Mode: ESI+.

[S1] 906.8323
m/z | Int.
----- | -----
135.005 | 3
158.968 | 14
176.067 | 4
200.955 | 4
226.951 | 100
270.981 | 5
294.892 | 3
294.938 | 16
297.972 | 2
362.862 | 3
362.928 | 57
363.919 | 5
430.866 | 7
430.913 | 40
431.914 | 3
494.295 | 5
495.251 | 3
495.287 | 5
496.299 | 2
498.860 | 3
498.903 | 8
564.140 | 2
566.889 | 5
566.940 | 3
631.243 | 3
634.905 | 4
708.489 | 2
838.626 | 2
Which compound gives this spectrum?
Probably not a sample metabolite as such: salt cluster ion, C13H13O26Na14+. This scan alone may not settle the call. Eluted at 11.5 min.

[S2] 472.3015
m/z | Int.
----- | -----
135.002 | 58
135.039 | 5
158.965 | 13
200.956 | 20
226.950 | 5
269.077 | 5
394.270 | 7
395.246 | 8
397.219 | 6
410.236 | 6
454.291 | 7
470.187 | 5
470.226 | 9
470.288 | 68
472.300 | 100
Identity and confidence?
Tentative composition C26H43NNaO5+. This scan alone may not settle the call. Eluted at 11.6 min.

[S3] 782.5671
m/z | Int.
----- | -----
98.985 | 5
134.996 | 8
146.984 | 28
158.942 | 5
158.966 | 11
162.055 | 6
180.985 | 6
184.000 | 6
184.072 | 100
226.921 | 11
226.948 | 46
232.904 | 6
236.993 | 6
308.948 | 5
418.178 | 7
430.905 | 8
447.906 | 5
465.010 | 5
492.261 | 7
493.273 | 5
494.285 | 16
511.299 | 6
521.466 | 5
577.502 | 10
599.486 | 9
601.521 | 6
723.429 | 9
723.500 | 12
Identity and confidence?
Likely the lipid PC 36:4 (C44H80NO8P, [M+H]+). Eluted at 11.3 min.
Annotated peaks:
- 723.500 C41H72O8P+ (C3H9N lost)
- 601.521 C39H69O4+
- 521.466 C30H66O4P+
- 494.285 C23H45NO8P+
- 236.993 C10H6O5P+
- 184.072 C5H15NO4P+
- 184.000 C3H7NO6P+
- 162.055 C9H8NO2+
- 146.984 C4H4O4P+
- 98.985 H4O4P+

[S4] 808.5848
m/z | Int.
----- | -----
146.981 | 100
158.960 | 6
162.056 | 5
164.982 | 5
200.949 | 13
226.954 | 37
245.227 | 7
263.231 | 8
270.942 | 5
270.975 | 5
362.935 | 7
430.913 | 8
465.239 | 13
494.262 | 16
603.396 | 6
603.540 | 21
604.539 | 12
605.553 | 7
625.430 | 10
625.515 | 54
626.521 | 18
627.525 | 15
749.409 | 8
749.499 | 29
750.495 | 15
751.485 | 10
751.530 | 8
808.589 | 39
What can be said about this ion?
Tentative composition C46H83NO8P+. This scan alone may not settle the call. Eluted at 11.4 min.

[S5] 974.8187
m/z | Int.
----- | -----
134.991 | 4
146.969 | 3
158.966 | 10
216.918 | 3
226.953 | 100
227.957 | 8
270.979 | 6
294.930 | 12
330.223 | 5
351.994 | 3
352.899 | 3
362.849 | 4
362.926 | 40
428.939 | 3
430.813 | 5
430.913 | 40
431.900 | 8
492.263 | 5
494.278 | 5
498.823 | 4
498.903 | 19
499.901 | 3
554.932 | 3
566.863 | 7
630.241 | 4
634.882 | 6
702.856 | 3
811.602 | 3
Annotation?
Tentative composition C63H108NO6+. This scan alone may not settle the call. Some main peaks are unassigned, so the spectrum may be mixed. Eluted at 12.1 min.

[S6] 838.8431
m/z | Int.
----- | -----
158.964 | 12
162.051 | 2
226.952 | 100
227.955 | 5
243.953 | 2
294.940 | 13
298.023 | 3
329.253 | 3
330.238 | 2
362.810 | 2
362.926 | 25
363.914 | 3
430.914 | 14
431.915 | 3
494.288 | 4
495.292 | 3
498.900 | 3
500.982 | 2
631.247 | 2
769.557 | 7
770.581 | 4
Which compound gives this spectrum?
Probably not a sample metabolite as such: salt cluster ion, C12H8O20F6Na11+. Eluted at 11.2 min.

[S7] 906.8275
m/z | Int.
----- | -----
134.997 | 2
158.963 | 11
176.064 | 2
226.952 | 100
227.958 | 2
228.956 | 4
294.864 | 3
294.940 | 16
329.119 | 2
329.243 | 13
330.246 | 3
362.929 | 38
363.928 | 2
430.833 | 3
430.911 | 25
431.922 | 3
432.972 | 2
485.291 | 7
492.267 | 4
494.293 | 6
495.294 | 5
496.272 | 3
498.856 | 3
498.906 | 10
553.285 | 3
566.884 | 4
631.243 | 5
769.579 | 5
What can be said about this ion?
Probably not a sample metabolite as such: salt cluster ion, C13H13O26Na14+. Eluted at 11.9 min.

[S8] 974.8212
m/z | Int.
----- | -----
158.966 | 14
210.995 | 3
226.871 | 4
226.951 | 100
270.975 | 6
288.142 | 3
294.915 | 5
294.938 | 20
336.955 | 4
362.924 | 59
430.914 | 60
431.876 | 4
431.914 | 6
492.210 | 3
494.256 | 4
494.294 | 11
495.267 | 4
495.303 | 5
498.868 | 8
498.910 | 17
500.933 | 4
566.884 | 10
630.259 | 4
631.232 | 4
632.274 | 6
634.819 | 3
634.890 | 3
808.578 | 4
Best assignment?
Tentative composition C63H108NO6+. This scan alone may not settle the call. Some main peaks are unassigned, so the spectrum may be mixed. Eluted at 11.5 min.

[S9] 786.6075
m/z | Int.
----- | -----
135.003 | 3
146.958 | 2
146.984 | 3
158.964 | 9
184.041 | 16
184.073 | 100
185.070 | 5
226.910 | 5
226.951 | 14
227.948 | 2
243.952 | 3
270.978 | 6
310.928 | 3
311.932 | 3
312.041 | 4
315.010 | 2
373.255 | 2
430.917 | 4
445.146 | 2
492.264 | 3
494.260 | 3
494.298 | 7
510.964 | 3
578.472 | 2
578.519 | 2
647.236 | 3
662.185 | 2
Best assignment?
Tentative composition C44H85NO8P+. This scan alone may not settle the call. Eluted at 11.7 min.
Annotated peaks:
- 184.073 C5H15NO4P+
- 184.041 C11H6NO2+

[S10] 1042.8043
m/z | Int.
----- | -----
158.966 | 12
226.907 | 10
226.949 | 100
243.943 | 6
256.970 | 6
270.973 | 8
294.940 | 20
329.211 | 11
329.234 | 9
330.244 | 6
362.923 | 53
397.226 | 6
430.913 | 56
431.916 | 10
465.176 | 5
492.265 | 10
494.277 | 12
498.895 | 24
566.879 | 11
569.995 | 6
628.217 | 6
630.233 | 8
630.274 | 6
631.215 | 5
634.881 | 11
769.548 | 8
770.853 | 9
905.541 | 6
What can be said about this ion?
Probably not a sample metabolite as such: salt cluster ion, C15H13O28F3Na15+. This scan alone may not settle the call. Eluted at 11.9 min.

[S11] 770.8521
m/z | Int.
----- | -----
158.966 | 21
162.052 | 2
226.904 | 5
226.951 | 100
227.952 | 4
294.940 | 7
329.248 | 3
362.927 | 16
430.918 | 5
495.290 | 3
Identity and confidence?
Probably not a sample metabolite as such: salt cluster ion, C11H7O18F6Na10+. Eluted at 11.2 min.

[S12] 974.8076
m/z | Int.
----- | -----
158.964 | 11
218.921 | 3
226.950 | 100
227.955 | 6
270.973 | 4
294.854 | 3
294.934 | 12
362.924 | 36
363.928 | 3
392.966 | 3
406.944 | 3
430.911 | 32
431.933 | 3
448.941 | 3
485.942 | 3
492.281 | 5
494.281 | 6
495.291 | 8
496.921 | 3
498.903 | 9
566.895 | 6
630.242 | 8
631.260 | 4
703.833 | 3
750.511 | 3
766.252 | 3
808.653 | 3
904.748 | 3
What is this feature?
Tentative composition C63H108NO6+. This scan alone may not settle the call. Some main peaks are unassigned, so the spectrum may be mixed. Eluted at 11.5 min.

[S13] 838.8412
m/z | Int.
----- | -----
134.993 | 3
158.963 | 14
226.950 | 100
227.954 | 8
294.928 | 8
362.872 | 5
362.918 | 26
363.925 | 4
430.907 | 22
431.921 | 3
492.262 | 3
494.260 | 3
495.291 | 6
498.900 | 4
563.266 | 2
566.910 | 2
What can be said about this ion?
Probably not a sample metabolite as such: salt cluster ion, C12H12O24Na13+. This scan alone may not settle the call. Eluted at 11.8 min.

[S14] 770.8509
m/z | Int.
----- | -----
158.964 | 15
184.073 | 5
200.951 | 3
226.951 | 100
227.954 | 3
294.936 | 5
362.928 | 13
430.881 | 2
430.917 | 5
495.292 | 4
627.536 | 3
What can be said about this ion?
Probably not a sample metabolite as such: salt cluster ion, C11H7O18F6Na10+. Eluted at 11.8 min.

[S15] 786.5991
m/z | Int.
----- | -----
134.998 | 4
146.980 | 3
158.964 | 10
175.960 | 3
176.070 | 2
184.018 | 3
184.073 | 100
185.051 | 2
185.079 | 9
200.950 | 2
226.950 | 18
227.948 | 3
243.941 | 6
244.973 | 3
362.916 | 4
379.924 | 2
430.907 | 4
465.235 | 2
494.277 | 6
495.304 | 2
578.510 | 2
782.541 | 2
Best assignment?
Tentative composition C44H85NO8P+. Eluted at 11.7 min.
Annotated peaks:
- 184.073 C5H15NO4P+

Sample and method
Source given for the study: animalia
Instrument: maXis
Preparation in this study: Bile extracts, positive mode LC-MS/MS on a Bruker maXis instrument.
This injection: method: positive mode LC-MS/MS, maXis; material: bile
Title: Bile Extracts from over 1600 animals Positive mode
